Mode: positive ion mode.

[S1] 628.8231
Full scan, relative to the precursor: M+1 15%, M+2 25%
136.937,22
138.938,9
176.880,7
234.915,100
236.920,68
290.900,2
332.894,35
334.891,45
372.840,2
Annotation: Likely inorganic or metal-containing ion. Eluted at 4.4 min.

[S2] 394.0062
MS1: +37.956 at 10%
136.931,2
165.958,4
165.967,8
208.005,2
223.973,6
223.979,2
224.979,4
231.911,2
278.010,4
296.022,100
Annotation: Formula candidates: C10H15NNaO10P2+, score 0.18. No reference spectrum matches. Eluted at 4.5 min.

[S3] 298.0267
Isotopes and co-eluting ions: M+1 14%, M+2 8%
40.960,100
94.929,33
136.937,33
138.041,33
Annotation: Likely inorganic or metal-containing ion. Eluted at 4.5 min.

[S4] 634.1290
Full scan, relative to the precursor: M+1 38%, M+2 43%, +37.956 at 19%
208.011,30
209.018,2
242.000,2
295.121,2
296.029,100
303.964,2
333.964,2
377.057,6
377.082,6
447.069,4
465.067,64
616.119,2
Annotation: Formula candidates: C33H29ClNO8S+, score 0.22. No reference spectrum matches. Eluted at 4.5 min.

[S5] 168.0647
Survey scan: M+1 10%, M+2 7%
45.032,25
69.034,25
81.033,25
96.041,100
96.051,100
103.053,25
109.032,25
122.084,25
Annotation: The ion is C8H10NO3+. This scan alone may not settle the call. Some main peaks are unassigned, so the spectrum may be mixed. Eluted at 4.5 min.

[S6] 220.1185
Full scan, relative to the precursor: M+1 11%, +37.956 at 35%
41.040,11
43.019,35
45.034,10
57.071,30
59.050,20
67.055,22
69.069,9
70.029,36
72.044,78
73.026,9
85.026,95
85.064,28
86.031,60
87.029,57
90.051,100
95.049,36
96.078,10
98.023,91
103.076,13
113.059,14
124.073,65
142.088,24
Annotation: Likely pantothenic acid, CC(C)(CO)C(O)C(=O)NCCC(=O)O (C9H17NO5, [M+H]+). Eluted at 4.5 min.

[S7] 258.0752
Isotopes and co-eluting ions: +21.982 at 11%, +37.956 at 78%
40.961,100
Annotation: The ion is C9H17KNO5+. Another ion of the same compound would help confirm this. Some main peaks are unassigned, so the spectrum may be mixed. Eluted at 4.5 min.

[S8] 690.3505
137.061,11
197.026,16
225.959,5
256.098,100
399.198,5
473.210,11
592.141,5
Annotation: Formula candidates: C33H56NO12S+, score 0.12. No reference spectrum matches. Eluted at 4.5 min.

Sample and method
Sample origin: Homo sapiens
Instrument: ABI Sciex 6600 TripleTOF
This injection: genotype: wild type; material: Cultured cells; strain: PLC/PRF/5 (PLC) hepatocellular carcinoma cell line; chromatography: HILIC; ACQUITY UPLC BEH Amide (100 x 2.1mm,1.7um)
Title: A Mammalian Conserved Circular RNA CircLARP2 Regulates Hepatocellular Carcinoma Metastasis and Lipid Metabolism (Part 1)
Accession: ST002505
